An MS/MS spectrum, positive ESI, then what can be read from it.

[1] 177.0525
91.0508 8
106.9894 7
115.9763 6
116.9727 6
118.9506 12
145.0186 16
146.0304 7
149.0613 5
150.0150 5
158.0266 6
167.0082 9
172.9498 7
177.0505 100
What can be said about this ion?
Best ion formula, uncertain: C8H10NaO3+. Possibly formed in the source. Retention 1.5 min.

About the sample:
Organism or sample type: Citrus sinensis
Instrument: maXis 4G
Preparation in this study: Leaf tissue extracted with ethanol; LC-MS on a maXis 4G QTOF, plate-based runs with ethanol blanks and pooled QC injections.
Sample: extract: ethanol; strain: Valencia orange; material: leaf
Study: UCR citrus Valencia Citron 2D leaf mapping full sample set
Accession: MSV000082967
